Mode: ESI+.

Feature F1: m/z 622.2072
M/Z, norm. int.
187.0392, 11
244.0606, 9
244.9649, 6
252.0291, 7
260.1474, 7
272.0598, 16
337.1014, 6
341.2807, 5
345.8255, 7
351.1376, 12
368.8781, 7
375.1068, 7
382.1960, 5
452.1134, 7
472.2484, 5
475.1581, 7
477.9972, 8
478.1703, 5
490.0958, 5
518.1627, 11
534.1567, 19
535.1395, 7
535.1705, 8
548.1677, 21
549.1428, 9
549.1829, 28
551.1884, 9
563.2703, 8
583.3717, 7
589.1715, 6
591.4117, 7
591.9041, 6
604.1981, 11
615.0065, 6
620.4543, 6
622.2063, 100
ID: Precursor loses H2O to 604.1981. Tentative formulas, best first: C34H33NNaO9+ 0.12. tR 449 s.

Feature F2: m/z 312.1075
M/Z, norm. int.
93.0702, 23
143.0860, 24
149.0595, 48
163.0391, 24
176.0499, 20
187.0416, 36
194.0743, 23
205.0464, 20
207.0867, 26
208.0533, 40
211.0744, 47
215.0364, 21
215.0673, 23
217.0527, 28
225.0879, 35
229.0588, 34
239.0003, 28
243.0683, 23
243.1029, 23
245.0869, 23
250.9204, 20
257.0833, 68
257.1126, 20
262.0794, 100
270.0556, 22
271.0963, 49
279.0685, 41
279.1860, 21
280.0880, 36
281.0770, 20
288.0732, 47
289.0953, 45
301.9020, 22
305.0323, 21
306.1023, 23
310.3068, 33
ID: Low-mass fragments fit 143.0860 C11H11+, 93.0702 C7H9+. tR 464 s.

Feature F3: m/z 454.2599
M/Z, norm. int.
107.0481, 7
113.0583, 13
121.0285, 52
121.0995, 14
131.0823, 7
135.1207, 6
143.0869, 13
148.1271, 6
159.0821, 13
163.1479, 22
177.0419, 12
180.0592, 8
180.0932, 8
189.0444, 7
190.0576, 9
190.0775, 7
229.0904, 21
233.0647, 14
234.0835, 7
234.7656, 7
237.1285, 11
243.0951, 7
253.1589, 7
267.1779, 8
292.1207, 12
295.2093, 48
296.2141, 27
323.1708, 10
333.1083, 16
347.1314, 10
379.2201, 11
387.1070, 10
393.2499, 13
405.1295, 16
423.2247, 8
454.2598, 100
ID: Low-mass fragments fit 163.1479 C12H19+. tR 477 s.

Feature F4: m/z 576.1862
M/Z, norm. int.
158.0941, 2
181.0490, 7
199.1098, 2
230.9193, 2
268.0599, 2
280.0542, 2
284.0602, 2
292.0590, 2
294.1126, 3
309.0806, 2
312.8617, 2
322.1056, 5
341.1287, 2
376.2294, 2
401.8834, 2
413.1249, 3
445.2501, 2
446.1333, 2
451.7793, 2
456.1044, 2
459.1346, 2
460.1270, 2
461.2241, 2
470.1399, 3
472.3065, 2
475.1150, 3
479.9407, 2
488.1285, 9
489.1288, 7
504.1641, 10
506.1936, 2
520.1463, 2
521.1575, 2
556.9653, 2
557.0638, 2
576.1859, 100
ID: Tentative formulas, best first: C31H30NO10+ 0.17. tR 492 s.

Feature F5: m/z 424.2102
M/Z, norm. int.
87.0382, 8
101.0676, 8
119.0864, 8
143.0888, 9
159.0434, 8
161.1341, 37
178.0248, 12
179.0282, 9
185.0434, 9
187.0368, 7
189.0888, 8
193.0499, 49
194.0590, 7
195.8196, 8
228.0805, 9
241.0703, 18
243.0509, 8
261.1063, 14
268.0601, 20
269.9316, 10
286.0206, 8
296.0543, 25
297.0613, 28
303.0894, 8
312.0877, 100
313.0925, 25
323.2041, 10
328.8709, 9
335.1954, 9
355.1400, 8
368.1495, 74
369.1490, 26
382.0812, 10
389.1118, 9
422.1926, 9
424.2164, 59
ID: Precursor loses C4H8 to 368.1495. Low-mass fragments fit 119.0864 C9H11+. tR 494 s.

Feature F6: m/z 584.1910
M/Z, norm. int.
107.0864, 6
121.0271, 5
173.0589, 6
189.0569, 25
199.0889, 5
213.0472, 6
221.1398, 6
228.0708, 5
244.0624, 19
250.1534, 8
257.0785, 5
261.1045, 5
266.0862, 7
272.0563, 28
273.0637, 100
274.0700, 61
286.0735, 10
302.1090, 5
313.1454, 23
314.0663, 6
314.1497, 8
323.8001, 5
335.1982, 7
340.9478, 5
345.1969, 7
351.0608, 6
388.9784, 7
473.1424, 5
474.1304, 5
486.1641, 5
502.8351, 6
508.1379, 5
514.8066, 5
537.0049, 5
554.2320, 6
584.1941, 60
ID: Ion formula C33H30NO9+; adduct and structure open. This scan alone may not settle the call. tR 496 s.
Peaks: 107.0864 C8H11+; 121.0271 C7H5O2+; 173.0589 C11H9O2+; 228.0708 C6H14NO8+; 257.0785 C15H13O4+; 266.0862 C9H16NO8+; 272.0563 C14H10NO5+; 274.0700 C14H12NO5+; 314.0663 C16H12NO6+; 508.1379 C30H22NO7+ loss of C3H8O2; 584.1941 C33H30NO9+ precursor

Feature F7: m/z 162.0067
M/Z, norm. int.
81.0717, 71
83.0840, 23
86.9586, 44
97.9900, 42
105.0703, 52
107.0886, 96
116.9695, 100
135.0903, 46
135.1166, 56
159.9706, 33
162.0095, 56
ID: Precursor loses CH2O2 + H2O to 97.9900. tR 497 s.

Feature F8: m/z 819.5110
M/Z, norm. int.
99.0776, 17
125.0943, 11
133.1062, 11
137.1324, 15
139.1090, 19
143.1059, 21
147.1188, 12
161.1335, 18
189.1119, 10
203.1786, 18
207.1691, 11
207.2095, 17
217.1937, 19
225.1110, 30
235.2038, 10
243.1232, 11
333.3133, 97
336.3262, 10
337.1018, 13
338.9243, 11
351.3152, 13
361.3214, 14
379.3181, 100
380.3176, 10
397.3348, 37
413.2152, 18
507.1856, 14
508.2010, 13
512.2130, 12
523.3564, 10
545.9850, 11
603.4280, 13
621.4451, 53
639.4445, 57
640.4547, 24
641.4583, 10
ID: Precursor loses C6H12O6 to 639.4445. Low-mass fragments fit 137.1324 C10H17+. tR 506 s.

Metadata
Species: Citrus sinensis
Instrument: maXis 4G
Preparation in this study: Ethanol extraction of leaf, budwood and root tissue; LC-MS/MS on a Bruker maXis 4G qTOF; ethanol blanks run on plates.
Material: Roots
Genotype: rootstock Sour Orange
Setting: orchard grove
Extract: ethanol
Strain: Parson Brown scion
Disease rating: 0.5
Title: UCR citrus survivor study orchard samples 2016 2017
